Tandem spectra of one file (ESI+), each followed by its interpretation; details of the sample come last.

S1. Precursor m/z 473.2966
86.098	100
201.123	85	C9H17N2O3+
120.081	53
200.141	51	C9H18N3O2+
229.120	47	C10H17N2O4+
110.072	21	C5H8N3+
136.076	21
229.154	21
245.187	20	C12H25N2O3+
183.113	20	C9H15N2O2+
185.166	19	C10H21N2O+
155.119	19	C8H15N2O+
228.135	17	C10H18N3O3+
183.149	16	C10H19N2O+
169.134	16	C9H17N2O+
217.137	16
70.067	13
202.126	12
213.160	11	C11H21N2O2+
143.117	11	C7H15N2O+
263.138	11
159.092	10	C10H11N2+
ID: C22H41N4O7+; most likely C22H40N4O7 as [M+H]+. No structure assigned. (p = 0.92). Observed at 4.0 min.

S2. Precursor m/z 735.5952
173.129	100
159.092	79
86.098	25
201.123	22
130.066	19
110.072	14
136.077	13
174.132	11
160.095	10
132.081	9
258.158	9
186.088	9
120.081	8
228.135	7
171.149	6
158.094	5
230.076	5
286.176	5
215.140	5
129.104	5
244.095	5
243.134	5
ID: Fragments with one fitting formula: 173.129 C8H17N2O2+, 171.149 C9H19N2O+, 159.092 C10H11N2+, 132.081 C9H10N+, 130.066 C9H8N+, 110.072 C5H8N3+. No formula scored well. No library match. Observed at 4.0 min.

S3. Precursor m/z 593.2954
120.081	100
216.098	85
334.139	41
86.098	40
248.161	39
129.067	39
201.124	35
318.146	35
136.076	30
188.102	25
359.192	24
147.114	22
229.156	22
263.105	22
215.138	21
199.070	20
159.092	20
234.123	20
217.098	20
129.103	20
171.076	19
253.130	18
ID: Fragments with one fitting formula: 159.092 C10H11N2+. No formula scored well. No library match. Observed at 4.0 min.

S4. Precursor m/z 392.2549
86.098	100	C5H12N+
120.082	97
199.180	28
136.075	16
233.165	14	C14H21N2O+ (loss of C7H13NO3)
279.171	13	C15H23N2O3+ (loss of C6H11NO)
121.085	10
110.072	9	C5H8N3+
166.086	8
261.158	7
180.098	6	C5H14N3O4+
84.083	6
132.082	6
130.086	6
171.113	5	C8H15N2O2+
132.108	5
355.080	5
130.067	4
103.054	4	C8H7+
183.113	4	C9H15N2O2+
205.100	4
70.069	4
ID: Tentatively Leu-Ile-Phe, CCC(C)C(NC(=O)C(N)CC(C)C)C(=O)NC(Cc1ccccc1)C(=O)O or a related isomer (C21H33N3O4, [M+H]+). (p = 0.52). Observed at 4.0 min.
Candidates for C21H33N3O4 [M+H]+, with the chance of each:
Leu-Leu-Phe, CC(C)CC(N)C(=O)NC(CC(C)C)C(=O)NC(Cc1ccccc1)C(=O)O (23%)
Ile-Leu-Phe, CCC(C)C(N)C(=O)NC(CC(C)C)C(=O)NC(Cc1ccccc1)C(=O)O (4%)
Leu-Ile-Phe, CCC(C)C(NC(=O)C(N)CC(C)C)C(=O)NC(Cc1ccccc1)C(=O)O (3%)
something else (70%)

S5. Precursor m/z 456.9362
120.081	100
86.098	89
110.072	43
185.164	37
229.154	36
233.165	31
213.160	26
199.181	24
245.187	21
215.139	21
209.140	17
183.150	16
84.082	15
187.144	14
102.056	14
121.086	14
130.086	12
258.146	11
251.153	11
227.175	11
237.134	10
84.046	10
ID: Fragments with one fitting formula: 110.072 C5H8N3+, 102.056 C4H8NO2+. No formula scored well. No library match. Observed at 4.1 min.

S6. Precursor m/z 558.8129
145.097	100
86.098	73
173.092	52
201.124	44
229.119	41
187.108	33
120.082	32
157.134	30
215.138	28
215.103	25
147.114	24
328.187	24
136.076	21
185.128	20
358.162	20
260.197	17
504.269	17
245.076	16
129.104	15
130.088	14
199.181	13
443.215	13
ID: Fragments with one fitting formula: 173.092 C7H13N2O3+, 157.134 C8H17N2O+, 145.097 C6H13N2O2+. No formula scored well. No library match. Observed at 4.1 min.

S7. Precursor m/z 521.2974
86.098	100
215.139	96
120.081	75
243.135	60	C11H19N2O4+
136.077	34
199.182	28	C11H23N2O+
279.170	26
197.128	24	C10H17N2O2+
159.093	22	C10H11N2+
166.086	21	C9H12NO2+
242.151	20	C11H20N3O3+
277.117	20
201.125	19
110.072	16	C5H8N3+
129.103	15
102.056	15	C4H8NO2+
173.129	13	C8H17N2O2+
233.167	13
147.111	12
225.124	12	C11H17N2O3+
132.081	12	C9H10N+
130.067	12
ID: Ion formula C26H41N4O7+; adduct and structure open. (p = 0.99). Observed at 4.1 min.

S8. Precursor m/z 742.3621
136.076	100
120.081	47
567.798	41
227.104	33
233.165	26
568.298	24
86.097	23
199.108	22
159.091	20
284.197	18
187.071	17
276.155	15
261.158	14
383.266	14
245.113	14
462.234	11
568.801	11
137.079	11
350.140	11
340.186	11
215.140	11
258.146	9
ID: No formula scored well. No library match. Observed at 4.1 min.

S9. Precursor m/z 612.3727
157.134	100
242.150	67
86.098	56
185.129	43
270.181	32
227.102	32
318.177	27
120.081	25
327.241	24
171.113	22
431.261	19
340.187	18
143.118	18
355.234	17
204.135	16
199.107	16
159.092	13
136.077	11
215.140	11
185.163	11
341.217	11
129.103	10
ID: Fragments with one fitting formula: 171.113 C8H15N2O2+, 159.092 C10H11N2+, 157.134 C8H17N2O+, 143.118 C7H15N2O+. No formula scored well. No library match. Observed at 4.2 min.

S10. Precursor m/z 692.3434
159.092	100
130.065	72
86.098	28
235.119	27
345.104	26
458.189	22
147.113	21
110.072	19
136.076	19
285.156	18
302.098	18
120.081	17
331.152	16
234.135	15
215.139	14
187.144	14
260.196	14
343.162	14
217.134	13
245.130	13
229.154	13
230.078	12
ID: Fragments with one fitting formula: 159.092 C10H11N2+, 130.065 C9H8N+, 110.072 C5H8N3+. No formula scored well. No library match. Observed at 4.2 min.

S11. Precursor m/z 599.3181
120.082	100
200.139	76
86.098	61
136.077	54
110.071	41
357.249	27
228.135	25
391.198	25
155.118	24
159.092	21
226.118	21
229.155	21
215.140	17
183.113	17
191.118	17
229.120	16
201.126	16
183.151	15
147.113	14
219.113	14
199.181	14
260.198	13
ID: Fragments with one fitting formula: 155.118 C8H15N2O+, 110.071 C5H8N3+. No formula scored well. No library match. Observed at 4.2 min.

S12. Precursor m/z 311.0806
156.077	100	C6H10N3O2+ (*Nc1cc(OC)nc(OC)n1)
156.011	40	C6H6NO2S+ (*S(=O)(=O)c1ccc(N)cc1)
108.045	37	C6H6NO+
92.050	22	C6H6N+ (*c1ccc(N)cc1)
311.082	14	precursor
245.103	13
154.063	10
155.070	10
218.023	8	C6H8N3O4S+ (*S(=O)(=O)Nc1cc(OC)nc(OC)n1)
173.059	8
157.080	6
230.081	5
127.051	5	C5H7N2O2+ (loss of C7H8N2O2S)
110.061	4	C6H8NO+
141.054	4
109.047	3
125.059	3
93.055	2
157.017	2
86.098	2
ID: [M+H]+ of C12H14N4O4S, probably Sulfadimethoxine, COc1cc(NS(=O)(=O)c2ccc(N)cc2)nc(OC)n1. (p = 0.79). Observed at 4.3 min.
Candidates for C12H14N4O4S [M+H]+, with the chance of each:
Sulfadimethoxine, COc1cc(NS(=O)(=O)c2ccc(N)cc2)nc(OC)n1 (79%)
sulphamoprine, COc1cc(OC)nc(NS(=O)(=O)c2ccc(N)cc2)n1 (9%)
Sulfadoxine, COc1ncnc(NS(=O)(=O)c2ccc(N)cc2)c1OC (5%)
something else (7%)

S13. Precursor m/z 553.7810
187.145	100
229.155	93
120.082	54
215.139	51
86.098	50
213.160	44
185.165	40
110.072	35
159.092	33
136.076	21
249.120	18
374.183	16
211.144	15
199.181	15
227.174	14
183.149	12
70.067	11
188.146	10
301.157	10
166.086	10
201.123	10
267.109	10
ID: Fragments with one fitting formula: 159.092 C10H11N2+, 110.072 C5H8N3+. No formula scored well. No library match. Observed at 4.3 min.

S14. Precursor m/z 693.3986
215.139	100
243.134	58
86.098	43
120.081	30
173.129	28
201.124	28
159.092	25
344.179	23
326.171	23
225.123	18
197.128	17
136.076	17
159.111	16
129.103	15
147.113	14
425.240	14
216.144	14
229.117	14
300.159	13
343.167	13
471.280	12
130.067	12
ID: Fragments with one fitting formula: 173.129 C8H17N2O2+, 159.092 C10H11N2+. No formula scored well. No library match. Observed at 4.3 min.

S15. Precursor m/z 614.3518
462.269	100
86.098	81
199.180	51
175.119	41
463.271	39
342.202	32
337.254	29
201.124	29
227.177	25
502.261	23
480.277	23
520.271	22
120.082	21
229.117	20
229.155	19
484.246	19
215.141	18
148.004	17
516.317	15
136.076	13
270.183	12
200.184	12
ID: No formula scored well. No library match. Observed at 4.5 min.

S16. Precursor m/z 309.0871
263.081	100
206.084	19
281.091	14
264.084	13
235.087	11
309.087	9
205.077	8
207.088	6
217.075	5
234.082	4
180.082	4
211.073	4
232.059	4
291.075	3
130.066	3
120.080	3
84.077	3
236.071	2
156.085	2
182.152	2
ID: Ion formula C17H13N2O4+; adduct and structure open. Observed at 4.5 min.

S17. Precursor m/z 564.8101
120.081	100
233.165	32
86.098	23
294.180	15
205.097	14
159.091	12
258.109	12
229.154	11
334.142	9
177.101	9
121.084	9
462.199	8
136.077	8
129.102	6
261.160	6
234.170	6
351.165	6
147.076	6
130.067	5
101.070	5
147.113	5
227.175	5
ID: No formula scored well. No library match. Observed at 4.5 min.

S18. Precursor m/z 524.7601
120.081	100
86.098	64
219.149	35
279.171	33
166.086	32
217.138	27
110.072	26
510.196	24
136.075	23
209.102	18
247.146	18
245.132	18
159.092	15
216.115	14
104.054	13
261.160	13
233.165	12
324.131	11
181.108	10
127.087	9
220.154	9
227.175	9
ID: Fragments with one fitting formula: 159.092 C10H11N2+, 127.087 C6H11N2O+, 110.072 C5H8N3+. No formula scored well. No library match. Observed at 4.5 min.

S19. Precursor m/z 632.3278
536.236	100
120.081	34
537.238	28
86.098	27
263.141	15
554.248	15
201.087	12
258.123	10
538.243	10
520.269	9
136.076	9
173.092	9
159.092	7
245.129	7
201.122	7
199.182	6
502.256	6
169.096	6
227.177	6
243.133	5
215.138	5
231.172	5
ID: Fragments with one fitting formula: 159.092 C10H11N2+. No formula scored well. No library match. Observed at 4.5 min.

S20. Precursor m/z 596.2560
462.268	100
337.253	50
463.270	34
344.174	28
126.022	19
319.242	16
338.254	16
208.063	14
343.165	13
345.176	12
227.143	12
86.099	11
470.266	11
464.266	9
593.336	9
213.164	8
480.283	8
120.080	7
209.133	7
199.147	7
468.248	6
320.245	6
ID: Ion formula C26H46NO10S2+; adduct and structure open. Observed at 4.6 min.

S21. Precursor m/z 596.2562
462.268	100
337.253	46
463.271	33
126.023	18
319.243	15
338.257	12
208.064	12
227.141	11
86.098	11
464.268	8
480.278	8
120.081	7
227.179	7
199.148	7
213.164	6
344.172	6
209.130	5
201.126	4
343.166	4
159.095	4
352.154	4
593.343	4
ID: Ion formula C26H46NO10S2+; adduct and structure open. Observed at 4.6 min.

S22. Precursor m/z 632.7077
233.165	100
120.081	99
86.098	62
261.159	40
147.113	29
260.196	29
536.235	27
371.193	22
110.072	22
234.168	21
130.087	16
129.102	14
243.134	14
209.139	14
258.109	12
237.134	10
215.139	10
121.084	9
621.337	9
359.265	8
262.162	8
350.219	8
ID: Fragments with one fitting formula: 110.072 C5H8N3+. No formula scored well. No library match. Observed at 4.6 min.

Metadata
Source: Mus musculus
Acquired on: maXis
Preparation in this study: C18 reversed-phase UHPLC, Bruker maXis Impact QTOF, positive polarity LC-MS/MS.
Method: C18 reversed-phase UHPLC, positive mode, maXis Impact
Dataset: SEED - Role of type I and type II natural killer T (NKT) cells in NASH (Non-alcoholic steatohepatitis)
